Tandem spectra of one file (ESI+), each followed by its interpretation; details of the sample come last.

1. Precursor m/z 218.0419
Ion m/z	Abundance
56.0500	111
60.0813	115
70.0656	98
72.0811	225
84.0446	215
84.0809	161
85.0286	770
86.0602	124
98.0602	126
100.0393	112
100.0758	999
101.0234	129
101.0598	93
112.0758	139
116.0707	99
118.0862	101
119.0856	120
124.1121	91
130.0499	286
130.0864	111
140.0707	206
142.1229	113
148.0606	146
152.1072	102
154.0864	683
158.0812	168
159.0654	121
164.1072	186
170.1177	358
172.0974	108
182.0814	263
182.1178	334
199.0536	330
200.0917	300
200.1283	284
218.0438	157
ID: Small ions: 130.0499 C5H8NO3+, 101.0234 C4H5O3+, 100.0393 C4H6NO2+, 98.0602 C5H8NO+, 85.0286 C4H5O2+, 84.0446 C4H6NO+, 60.0813 C3H10N+, 56.0500 C3H6N+. Commonly read as 85.0286 (the acylcarnitine marker), 84.0446 (glutamate or glutamine fragment), though other structures fit. RT = 0.7 min

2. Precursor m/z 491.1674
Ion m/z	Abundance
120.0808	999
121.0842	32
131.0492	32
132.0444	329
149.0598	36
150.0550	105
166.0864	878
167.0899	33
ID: Small ions: 120.0808 C8H10N+. Commonly read as 120.0808 (phenylalanine immonium), though other structures fit. RT = 0.7 min

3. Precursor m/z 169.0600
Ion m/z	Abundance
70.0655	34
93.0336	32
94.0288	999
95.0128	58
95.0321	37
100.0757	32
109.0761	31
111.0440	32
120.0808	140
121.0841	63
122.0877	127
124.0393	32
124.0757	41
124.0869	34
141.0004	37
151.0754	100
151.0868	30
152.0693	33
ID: C7H9N2O3+; most likely C7H8N2O3 as [M+H]+. No structure assigned. RT = 0.7 min.
Peak formulas, by exact mass: 95.0128 C5H3O2+ (C2H6N2O lost); 94.0288 C5H4NO+ (C2H5NO2 lost)

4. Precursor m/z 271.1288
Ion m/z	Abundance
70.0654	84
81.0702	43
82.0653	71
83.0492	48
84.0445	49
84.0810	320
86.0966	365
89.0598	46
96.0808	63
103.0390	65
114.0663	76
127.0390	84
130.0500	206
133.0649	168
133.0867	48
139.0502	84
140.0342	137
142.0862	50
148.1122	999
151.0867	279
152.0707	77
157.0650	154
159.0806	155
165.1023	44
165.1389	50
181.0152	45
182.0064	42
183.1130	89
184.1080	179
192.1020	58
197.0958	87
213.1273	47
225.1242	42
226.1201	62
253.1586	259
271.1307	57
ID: C12H19N2O5+; most likely C12H18N2O5 as [M+H]+. No structure assigned. Class: Carboxylic acids and derivatives. RT = 0.8 min.
Peak formulas, by exact mass: 271.1307 C12H19N2O5+ (precursor); 225.1242 C11H17N2O3+ (CH2O2 lost); 192.1020 C11H14NO2+ (CH5NO3 lost); 183.1130 C9H15N2O2+ (C3H4O3 lost); 165.1389 C10H17N2+; 165.1023 C9H13N2O+; 159.0806 C11H11O+; 157.0650 C11H9O+; 152.0707 C8H10NO2+; 151.0867 C8H11N2O+; 148.1122 C10H14N+; 142.0862 C7H12NO2+; 140.0342 C6H6NO3+; 139.0502 C6H7N2O2+; 133.0867 C6H13O3+; 133.0649 C9H9O+; 130.0500 C5H8NO3+; 127.0390 C6H7O3+; 103.0390 C4H7O3+; 96.0808 C6H10N+; 89.0598 C4H9O2+; 86.0966 C5H12N+; 84.0810 C5H10N+; 84.0445 C4H6NO+; 83.0492 C5H7O+; 82.0653 C5H8N+; 81.0702 C6H9+; 70.0654 C4H8N+

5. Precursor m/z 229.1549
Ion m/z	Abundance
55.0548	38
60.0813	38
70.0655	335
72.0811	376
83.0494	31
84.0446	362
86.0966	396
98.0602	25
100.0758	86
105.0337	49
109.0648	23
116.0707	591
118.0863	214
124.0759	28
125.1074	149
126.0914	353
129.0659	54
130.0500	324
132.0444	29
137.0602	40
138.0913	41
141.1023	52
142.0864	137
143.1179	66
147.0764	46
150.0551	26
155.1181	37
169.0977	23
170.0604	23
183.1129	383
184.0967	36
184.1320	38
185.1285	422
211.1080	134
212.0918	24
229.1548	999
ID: C11H21N2O3+; most likely C11H20N2O3 as [M+H]+. No structure assigned. RT = 0.8 min.
Peak formulas, by exact mass: 229.1548 C11H21N2O3+ (precursor); 185.1285 C9H17N2O2+ (C2H4O lost); 184.0967 C9H14NO3+ (C2H7N lost); 183.1129 C9H15N2O2+ (C2H6O lost); 155.1181 C8H15N2O+ (C3H6O2 lost); 147.0764 C5H11N2O3+ (C6H10 lost); 143.1179 C7H15N2O+ (C4H6O2 lost); 142.0864 C7H12NO2+ (C4H9NO lost); 141.1023 C7H13N2O+ (C4H8O2 lost); 138.0913 C8H12NO+ (C3H9NO2 lost); 137.0602 C8H9O2+ (C3H12N2O lost); 130.0500 C5H8NO3+ (C6H13N lost); 129.0659 C5H9N2O2+; 126.0914 C7H12NO+; 125.1074 C7H13N2+; 124.0759 C7H10NO+; 118.0863 C5H12NO2+; 116.0707 C5H10NO2+; 105.0337 C7H5O+; 100.0758 C5H10NO+; 98.0602 C5H8NO+; 86.0966 C5H12N+; 84.0446 C4H6NO+; 83.0494 C5H7O+; 72.0811 C4H10N+; 70.0655 C4H8N+; 60.0813 C3H10N+; 55.0548 C4H7+

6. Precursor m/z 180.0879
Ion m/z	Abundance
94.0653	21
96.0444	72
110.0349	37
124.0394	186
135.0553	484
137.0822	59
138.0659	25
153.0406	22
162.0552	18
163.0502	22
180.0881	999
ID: Tentative composition C7H10N5O+. RT = 0.8 min

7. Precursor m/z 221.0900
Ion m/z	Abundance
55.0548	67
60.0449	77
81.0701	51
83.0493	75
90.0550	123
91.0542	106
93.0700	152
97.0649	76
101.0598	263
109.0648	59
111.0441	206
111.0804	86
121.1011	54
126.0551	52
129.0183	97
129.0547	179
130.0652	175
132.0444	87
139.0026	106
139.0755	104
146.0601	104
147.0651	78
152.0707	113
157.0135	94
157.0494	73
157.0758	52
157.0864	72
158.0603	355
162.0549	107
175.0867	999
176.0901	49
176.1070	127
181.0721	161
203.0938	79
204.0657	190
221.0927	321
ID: Small ions: 157.0864 C8H13O3+, 157.0758 C10H9N2+, 152.0707 C8H10NO2+, 126.0551 C6H8NO2+, 121.1011 C9H13+, 111.0441 C6H7O2+, 101.0598 C5H9O2+, 97.0649 C6H9O+, 93.0700 C7H9+, 91.0542 C7H7+, 90.0550 C3H8NO2+, 83.0493 C5H7O+, 81.0701 C6H9+, 60.0449 C2H6NO+, 55.0548 C4H7+. RT = 0.8 min

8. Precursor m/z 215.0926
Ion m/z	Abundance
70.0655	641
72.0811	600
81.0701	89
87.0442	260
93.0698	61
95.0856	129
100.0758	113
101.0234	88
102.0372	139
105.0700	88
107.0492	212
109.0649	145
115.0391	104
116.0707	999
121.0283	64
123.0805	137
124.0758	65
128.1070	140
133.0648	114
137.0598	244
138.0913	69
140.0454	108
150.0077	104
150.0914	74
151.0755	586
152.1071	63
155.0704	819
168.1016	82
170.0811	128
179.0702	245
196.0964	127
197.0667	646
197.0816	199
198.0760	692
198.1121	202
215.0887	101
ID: Precursor loses H2O to 197.0816, C2H4O2 to 155.0704, CH2O2 + H2O to 151.0755. Small ions: 155.0704 C8H11O3+, 152.1071 C9H14NO+, 150.0914 C9H12NO+, 115.0391 C5H7O3+, 109.0649 C7H9O+, 105.0700 C8H9+, 101.0234 C4H5O3+, 95.0856 C7H11+, 93.0698 C7H9+, 87.0442 C4H7O2+, 81.0701 C6H9+, 72.0811 C4H10N+, 70.0655 C4H8N+. Commonly read as 70.0655 (proline immonium), though other structures fit. RT = 0.8 min

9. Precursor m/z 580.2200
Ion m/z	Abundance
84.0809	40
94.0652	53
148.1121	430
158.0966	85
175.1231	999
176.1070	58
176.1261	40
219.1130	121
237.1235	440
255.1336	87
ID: Small ions: 158.0966 C11H12N+, 148.1121 C10H14N+, 94.0652 C6H8N+. RT = 0.8 min

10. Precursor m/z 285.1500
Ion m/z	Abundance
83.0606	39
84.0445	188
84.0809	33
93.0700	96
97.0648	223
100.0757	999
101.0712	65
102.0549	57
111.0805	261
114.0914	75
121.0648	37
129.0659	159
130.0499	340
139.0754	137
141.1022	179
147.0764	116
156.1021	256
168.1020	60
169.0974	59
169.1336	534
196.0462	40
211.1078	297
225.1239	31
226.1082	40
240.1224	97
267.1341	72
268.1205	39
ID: Small ions: 97.0648 C6H9O+, 93.0700 C7H9+, 84.0445 C4H6NO+. Commonly read as 84.0445 (glutamate or glutamine fragment), though other structures fit. RT = 0.9 min

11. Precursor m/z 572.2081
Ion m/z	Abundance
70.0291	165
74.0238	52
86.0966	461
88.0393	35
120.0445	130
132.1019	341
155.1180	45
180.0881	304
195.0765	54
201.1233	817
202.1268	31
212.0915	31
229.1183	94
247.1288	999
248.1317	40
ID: Small ions: 86.0966 C5H12N+, 74.0238 C2H4NO2+, 70.0291 C3H4NO+. Commonly read as 86.0966 (leucine or isoleucine immonium), though other structures fit. RT = 0.9 min

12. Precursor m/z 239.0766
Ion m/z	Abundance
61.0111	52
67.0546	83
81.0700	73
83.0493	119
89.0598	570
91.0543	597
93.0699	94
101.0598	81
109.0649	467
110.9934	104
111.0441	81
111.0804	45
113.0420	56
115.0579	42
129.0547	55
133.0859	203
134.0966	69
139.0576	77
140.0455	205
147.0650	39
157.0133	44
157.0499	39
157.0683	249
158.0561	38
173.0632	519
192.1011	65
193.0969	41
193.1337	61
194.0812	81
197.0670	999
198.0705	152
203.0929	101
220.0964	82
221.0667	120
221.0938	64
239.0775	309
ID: Tentative composition C8H15O8+. This ion alone may not settle the call. RT = 0.9 min

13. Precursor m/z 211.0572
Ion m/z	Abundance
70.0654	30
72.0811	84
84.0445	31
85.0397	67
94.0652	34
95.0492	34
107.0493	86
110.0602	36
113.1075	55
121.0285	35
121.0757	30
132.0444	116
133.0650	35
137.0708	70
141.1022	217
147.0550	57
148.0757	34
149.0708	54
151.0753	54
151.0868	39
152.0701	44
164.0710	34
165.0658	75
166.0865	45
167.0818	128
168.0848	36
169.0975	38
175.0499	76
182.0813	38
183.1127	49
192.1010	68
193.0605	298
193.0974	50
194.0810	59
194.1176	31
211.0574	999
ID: Small ions: 95.0492 C6H7O+, 85.0397 C3H5N2O+. RT = 0.9 min

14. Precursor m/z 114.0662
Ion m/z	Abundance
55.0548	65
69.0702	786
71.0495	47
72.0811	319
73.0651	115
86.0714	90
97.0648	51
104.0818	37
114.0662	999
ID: Tentative composition C4H8N3O+. This spectrum alone may not be enough to confirm it. Some main peaks are unassigned, so the spectrum may be mixed. RT = 0.9 min

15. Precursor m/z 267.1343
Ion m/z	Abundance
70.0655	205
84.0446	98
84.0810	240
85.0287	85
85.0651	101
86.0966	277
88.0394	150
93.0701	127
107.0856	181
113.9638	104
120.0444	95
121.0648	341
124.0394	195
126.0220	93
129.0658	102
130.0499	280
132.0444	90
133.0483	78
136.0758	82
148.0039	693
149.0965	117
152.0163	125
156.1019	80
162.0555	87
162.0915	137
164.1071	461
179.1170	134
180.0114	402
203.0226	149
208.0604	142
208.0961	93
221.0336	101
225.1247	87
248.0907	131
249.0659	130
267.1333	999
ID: Tentative composition C13H19N2O4+. This scan alone may not settle the call. RT = 0.9 min.
Peak formulas, by exact mass: 267.1333 C13H19N2O4+ (precursor); 225.1247 C11H17N2O3+ (C2H2O lost); 208.0961 C11H14NO3+ (C2H5NO lost); 208.0604 C10H10NO4+ (C3H9N lost); 164.1071 C10H14NO+; 162.0915 C10H12NO+; 162.0555 C9H8NO2+; 156.1019 C8H14NO2+; 149.0965 C10H13O+; 136.0758 C8H10NO+; 132.0444 C8H6NO+; 130.0499 C5H8NO3+; 129.0658 C5H9N2O2+; 124.0394 C6H6NO2+; 121.0648 C8H9O+; 120.0444 C7H6NO+; 107.0856 C8H11+; 93.0701 C7H9+; 88.0394 C3H6NO2+; 86.0966 C5H12N+; 85.0651 C5H9O+; 85.0287 C4H5O2+; 84.0810 C5H10N+; 84.0446 C4H6NO+; 70.0655 C4H8N+

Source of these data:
Organism or sample type: Homo sapiens
MS platform: Q Exactive
Extract: methanol
Clinical group: healthy
Material: urine
Method: C18 positive ESI, Q Exactive
Dataset: Amerindians UrbanizationGradient
